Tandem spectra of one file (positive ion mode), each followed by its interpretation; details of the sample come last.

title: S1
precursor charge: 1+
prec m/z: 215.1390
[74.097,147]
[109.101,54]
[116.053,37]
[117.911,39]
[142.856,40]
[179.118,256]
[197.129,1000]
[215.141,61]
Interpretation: Likely Dethiobiotin, CC1NC(=O)NC1CCCCCC(=O)O (C10H18N2O3, [M+H]+). Class: Fatty Acyls. (p = 0.79). tR 696 s.
Ranked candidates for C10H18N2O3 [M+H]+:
  79% Dethiobiotin, CC1NC(=O)NC1CCCCCC(=O)O
  21% other
Fragment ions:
  74.097: C4H12N+
  109.101: C8H13+
  179.118: C10H15N2O+ (loss of 2 H2O)
  197.129: C10H17N2O2+ (loss of H2O)
  215.141: C10H19N2O3+ precursor

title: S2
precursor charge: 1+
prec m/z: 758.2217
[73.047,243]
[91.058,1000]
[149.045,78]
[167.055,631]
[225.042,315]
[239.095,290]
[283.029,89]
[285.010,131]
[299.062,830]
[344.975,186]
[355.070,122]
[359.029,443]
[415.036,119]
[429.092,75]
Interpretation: Likely siloxane background ion. (p = 0.95). tR 718 s.

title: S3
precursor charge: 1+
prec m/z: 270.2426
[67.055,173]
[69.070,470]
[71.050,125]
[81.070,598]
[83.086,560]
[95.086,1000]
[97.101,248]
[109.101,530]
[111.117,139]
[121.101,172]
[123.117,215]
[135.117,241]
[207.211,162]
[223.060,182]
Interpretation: C16H32NO2+; most likely C16H28O2 as [M+NH4]+. No structure assigned. (p = 0.76). tR 588 s.
Fragment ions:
  67.055: C5H7+
  69.070: C5H9+
  71.050: C4H7O+
  81.070: C6H9+
  83.086: C6H11+
  95.086: C7H11+
  97.101: C7H13+
  109.101: C8H13+
  111.117: C8H15+
  121.101: C9H13+
  123.117: C9H15+
  135.117: C10H15+
  207.211: C15H27+ (loss of CH5NO2)

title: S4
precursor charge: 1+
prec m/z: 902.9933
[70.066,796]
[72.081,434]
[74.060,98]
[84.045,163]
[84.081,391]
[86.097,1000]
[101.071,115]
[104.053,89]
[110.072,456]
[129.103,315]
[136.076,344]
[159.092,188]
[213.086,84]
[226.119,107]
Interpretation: Low-mass fragments fit 159.092 C10H11N2+, 136.076 C8H10NO+, 129.103 C6H13N2O+, 110.072 C5H8N3+, 101.071 C4H9N2O+, 86.097 C5H12N+, 84.081 C5H10N+, 84.045 C4H6NO+, 74.060 C3H8NO+. tR 471 s.

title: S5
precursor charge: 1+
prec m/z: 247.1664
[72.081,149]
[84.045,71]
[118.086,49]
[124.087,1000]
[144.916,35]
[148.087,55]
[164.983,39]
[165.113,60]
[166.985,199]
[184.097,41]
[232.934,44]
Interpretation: Best ion formula, uncertain: C12H19N6+. This spectrum alone may not be enough to confirm it. (p = 0.77). tR 161 s.
Fragment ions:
  72.081: C4H10N+
  124.087: C6H10N3+
  148.087: C8H10N3+ (loss of C4H9N3)
  165.113: C8H13N4+ (loss of C4H6N2)

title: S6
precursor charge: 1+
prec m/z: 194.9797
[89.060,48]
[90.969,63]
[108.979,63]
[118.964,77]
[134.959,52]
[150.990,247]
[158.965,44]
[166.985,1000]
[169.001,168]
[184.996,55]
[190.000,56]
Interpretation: Likely inorganic or metal-containing ion. (p = 0.80). tR 113 s.

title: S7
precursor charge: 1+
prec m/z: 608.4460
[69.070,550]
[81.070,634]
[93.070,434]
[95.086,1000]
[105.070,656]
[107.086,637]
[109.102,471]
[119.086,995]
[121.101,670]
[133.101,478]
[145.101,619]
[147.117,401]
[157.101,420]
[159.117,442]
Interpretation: Tentative formulas, best first: C42H58NO2+, score 0.76. If C42H58NO2+: peaks explained: 159.117 C12H15+, 157.101 C12H13+, 147.117 C11H15+, 145.101 C11H13+, 133.101 C10H13+, 121.101 C9H13+, 119.086 C9H11+, 109.102 C8H13+, 107.086 C8H11+, 105.070 C8H9+, 95.086 C7H11+, 93.070 C7H9+, 81.070 C6H9+, 69.070 C5H9+. tR 854 s.

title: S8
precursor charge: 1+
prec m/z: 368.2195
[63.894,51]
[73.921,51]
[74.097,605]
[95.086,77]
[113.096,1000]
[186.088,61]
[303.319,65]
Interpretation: Low-mass fragments fit 113.096 C7H13O+, 95.086 C7H11+. tR 199 s.

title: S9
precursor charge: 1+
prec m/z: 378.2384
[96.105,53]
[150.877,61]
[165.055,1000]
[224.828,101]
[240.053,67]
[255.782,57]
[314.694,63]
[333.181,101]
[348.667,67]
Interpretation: Best ion formula, uncertain: C20H32N3O4+. (p = 0.65). tR 597 s.
Fragment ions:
  165.055: C9H9O3+
  333.181: C18H25N2O4+ (loss of C2H7N)

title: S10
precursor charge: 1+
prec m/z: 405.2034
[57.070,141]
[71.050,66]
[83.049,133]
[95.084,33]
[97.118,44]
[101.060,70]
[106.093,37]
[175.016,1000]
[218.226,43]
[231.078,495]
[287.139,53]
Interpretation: Tentative formulas, best first: C19H34O7P+, score 0.47; C24H30NaO4+, score 0.17. Low-mass fragments fit 101.060 C5H9O2+, 83.049 C5H7O+, 71.050 C4H7O+. tR 551 s.

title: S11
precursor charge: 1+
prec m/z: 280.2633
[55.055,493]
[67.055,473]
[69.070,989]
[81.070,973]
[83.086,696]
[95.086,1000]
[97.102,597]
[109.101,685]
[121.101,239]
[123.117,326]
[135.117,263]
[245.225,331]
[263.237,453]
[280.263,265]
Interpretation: Tentatively the lipid FA 18:2 amide (C18H33NO, [M+H]+). (p = 0.66). tR 599 s.
Fragment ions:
  55.055: C4H7+
  67.055: C5H7+
  69.070: C5H9+
  81.070: C6H9+
  83.086: C6H11+
  95.086: C7H11+
  97.102: C7H13+
  109.101: C8H13+
  121.101: C9H13+
  123.117: C9H15+
  135.117: C10H15+
  263.237: C18H31O+ (loss of NH3)
  280.263: C18H34NO+ precursor

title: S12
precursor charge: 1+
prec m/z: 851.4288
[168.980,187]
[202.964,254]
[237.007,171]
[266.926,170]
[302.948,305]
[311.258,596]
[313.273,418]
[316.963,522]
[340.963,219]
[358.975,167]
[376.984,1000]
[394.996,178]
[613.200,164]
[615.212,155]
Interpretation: Unassigned. tR 872 s.

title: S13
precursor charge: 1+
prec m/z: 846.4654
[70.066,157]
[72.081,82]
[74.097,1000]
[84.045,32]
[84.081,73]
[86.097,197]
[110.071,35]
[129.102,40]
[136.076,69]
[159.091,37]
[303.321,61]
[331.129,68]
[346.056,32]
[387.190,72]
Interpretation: Low-mass fragments fit 136.076 C8H10NO+, 84.081 C5H10N+, 72.081 C4H10N+. tR 575 s.

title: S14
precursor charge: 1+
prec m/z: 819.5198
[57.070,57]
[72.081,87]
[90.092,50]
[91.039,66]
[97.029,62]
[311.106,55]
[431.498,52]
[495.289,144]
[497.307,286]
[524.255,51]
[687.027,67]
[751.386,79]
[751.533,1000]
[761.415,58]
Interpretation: Low-mass fragments fit 97.029 C5H5O2+, 91.039 C3H7O3+, 57.070 C4H9+. tR 838 s.

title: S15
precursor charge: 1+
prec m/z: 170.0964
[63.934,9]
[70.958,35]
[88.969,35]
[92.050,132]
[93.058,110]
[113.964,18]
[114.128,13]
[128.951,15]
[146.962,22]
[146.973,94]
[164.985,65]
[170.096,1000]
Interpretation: Composition C12H12N+; not identified further. tR 237 s.

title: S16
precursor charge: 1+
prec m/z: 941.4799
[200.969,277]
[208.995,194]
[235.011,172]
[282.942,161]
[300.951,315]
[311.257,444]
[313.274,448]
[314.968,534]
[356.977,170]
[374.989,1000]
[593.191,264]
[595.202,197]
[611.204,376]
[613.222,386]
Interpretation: Unknown. tR 874 s.

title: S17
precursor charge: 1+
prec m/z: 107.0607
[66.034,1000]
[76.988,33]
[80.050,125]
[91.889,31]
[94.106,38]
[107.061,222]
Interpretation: Best ion formula, uncertain: C6H7N2+. This scan alone may not settle the call. (p = 0.69). tR 796 s.
Fragment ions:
  66.034: C4H4N+ (loss of C2H3N)
  80.050: C5H6N+ (loss of HCN)
  107.061: C6H7N2+ precursor

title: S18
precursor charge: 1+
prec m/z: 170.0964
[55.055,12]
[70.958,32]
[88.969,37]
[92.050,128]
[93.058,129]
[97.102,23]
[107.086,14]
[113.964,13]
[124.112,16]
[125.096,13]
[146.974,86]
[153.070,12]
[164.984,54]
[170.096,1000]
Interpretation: Composition C12H12N+; not identified further. tR 308 s.

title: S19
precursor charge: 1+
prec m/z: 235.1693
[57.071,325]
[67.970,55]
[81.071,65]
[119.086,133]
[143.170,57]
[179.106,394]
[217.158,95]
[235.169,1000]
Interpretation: [M+H]+ of C15H22O2; a weak lead is 3,5-Ditert-butyl-4-hydroxybenzaldehyde, CC(C)(C)c1cc(C=O)cc(C(C)(C)C)c1O or something close to it. (p = 0.56). tR 462 s.
Ranked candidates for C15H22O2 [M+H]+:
  42% 3,5-Ditert-butyl-4-hydroxybenzaldehyde, CC(C)(C)c1cc(C=O)cc(C(C)(C)C)c1O
  6% 3,5-Di-tert-butylsalicylaldehyde, CC(C)(C)c1cc(C=O)c(O)c(C(C)(C)C)c1
  52% other
Fragment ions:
  57.071: C4H9+
  81.071: C6H9+
  119.086: C9H11+
  179.106: C11H15O2+ (loss of C4H8)
  235.169: C15H23O2+ precursor

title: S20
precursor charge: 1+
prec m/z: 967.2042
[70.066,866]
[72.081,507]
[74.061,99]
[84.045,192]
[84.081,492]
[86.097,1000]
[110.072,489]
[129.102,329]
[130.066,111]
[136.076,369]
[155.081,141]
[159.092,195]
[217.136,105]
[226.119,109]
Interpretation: Low-mass fragments fit 159.092 C10H11N2+, 155.081 C7H11N2O2+, 136.076 C8H10NO+, 129.102 C6H13N2O+, 110.072 C5H8N3+, 86.097 C5H12N+, 84.081 C5H10N+, 74.061 C3H8NO+. tR 490 s.

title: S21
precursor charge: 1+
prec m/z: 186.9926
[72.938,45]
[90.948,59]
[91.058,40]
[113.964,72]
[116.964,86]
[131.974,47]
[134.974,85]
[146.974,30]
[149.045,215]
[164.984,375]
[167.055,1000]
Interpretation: Likely inorganic or metal-containing ion. (p = 0.80). tR 363 s.

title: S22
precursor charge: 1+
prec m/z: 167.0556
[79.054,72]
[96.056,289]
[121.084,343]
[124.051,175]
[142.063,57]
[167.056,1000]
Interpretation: Losses from the precursor: HNCO to 124.051. Low-mass fragments fit 124.051 C5H6N3O+, 96.056 C4H6N3+. tR 132 s.

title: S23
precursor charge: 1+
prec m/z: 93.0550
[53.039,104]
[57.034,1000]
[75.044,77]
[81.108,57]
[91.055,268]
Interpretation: [M+H]+ of C3H8O3; a weak lead is Glycerol, OCC(O)CO or something close to it. (p = 0.51). tR 183 s.
Ranked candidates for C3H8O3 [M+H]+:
  49% Glycerol, OCC(O)CO
  51% other
Fragment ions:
  57.034: C3H5O+ (loss of 2 H2O)
  75.044: C3H7O2+ (loss of H2O)

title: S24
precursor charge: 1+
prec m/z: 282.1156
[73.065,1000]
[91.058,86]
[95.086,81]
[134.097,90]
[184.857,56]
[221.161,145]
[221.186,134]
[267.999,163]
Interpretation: Low-mass fragments fit 134.097 C9H12N+, 95.086 C7H11+. tR 592 s.

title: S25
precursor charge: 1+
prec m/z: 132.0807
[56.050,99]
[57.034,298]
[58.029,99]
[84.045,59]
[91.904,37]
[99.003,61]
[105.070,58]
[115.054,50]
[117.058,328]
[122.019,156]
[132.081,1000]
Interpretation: Composition C9H10N+; not identified further. tR 181 s.

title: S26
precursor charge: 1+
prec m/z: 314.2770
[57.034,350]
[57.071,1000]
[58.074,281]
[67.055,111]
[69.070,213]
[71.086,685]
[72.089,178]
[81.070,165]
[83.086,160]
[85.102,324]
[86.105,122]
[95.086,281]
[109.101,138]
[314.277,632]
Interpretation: Tentatively the lipid MG 16:0 (C19H38O4, [M+H-H2O]+). What was isolated is the M+1 isotope of that ion. (p = 0.63). tR 603 s.

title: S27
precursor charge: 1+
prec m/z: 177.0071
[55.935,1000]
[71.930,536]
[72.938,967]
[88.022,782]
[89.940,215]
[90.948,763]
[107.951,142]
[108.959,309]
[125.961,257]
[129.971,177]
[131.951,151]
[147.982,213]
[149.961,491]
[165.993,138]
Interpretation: Likely inorganic or metal-containing ion. (p = 0.80). tR 175 s.

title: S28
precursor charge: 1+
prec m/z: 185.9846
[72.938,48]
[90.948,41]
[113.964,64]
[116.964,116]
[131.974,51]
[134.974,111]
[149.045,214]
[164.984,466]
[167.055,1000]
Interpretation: Likely inorganic or metal-containing ion. (p = 0.80). tR 283 s.

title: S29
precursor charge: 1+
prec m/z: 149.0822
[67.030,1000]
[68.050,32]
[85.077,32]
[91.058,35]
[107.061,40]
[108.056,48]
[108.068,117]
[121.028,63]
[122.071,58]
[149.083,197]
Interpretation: C7H9N4+; most likely C7H8N4 as [M+H]+. No structure assigned. (p = 0.88). tR 856 s.
Ranked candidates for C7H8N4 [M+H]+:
  15% (2,6-dimethylpyrimidin-4-yl)cyanamide, Cc1cc(NC#N)nc(C)n1
  10% 5,7-dimethyl-[1,2,4]triazolo[1,5-a]pyrimidine, Cc1cc(C)n2ncnc2n1
  5% 5,7-dimethyl-[1,2,4]triazolo[4,3-c]pyrimidine, Cc1cc2nncn2c(C)n1
  3% 5,7-Dimethyl-[1,2,4]triazolo[4,3-a]pyrimidine, Cc1cc(C)n2cnnc2n1
  67% other
Fragment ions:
  67.030: C3H3N2+ (loss of C4H6N2)
  107.061: C6H7N2+ (loss of CH2N2)
  108.056: C5H6N3+ (loss of C2H3N)
  108.068: C6H8N2+•
  122.071: C6H8N3+ (loss of HCN)
  149.083: C7H9N4+ precursor

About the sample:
Species: Synechococcus elongatus
Acquired on: Q Exactive HF
Study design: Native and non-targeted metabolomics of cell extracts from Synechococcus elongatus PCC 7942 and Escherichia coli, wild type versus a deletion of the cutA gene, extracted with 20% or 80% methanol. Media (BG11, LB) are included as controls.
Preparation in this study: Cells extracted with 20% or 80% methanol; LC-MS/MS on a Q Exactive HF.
Sample metadata: genotype: cutA deletion; extract: 20% methanol; strain: PCC 7942
Project: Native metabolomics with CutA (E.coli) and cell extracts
